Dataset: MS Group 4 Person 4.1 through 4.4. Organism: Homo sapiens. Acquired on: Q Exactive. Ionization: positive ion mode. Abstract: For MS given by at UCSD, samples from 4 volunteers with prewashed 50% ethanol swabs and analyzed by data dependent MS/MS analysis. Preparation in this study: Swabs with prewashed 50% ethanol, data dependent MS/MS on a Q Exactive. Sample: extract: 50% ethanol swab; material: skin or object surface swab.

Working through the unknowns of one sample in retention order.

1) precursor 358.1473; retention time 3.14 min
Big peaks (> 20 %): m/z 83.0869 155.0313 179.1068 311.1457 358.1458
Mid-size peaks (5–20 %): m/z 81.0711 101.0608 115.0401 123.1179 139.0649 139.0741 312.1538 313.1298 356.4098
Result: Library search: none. Formula candidates: C14H25NNaO8+ (63% of fragment height). Small ions: 123.1179 C9H15+.

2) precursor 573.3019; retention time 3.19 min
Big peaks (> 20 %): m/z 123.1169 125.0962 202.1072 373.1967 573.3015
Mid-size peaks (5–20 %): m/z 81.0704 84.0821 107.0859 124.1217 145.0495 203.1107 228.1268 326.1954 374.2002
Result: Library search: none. Formula: undetermined. Small ions: 123.1169 C9H15+, 107.0859 C8H11+, 81.0704 C6H9+.

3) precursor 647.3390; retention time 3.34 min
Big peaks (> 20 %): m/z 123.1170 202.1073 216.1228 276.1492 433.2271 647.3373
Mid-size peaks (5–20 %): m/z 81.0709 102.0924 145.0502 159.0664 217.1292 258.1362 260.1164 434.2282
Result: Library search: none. Formula: undetermined. Small ions: 123.1170 C9H15+, 102.0924 C5H12NO+.

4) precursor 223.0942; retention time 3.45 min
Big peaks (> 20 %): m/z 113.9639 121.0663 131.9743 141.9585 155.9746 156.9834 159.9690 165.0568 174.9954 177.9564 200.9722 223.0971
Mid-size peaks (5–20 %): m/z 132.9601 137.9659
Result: Best ion formula, uncertain: C10H16NaO4+. This scan alone may not settle the call. Some main peaks are unassigned, so the spectrum may be mixed.

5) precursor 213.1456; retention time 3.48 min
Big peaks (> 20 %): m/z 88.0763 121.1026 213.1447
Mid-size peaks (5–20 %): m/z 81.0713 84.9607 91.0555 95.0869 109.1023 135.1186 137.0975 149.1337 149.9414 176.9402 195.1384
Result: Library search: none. Formula: undetermined.

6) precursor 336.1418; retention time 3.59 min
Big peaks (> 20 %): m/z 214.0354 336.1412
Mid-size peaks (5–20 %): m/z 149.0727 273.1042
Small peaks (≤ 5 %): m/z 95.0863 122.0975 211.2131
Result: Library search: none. Formula: undetermined. Small ions: 122.0975 C8H12N+, 95.0863 C7H11+.

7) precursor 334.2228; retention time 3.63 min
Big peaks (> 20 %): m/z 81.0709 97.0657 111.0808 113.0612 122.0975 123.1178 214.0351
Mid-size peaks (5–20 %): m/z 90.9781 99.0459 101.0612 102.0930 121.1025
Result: Best ion formula, uncertain: C16H32NO6+. This spectrum alone may not be enough to confirm it.

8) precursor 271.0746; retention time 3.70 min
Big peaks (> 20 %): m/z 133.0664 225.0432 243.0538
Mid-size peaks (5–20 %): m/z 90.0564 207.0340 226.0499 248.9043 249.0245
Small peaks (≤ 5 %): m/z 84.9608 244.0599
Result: Reads as siloxane background ion.
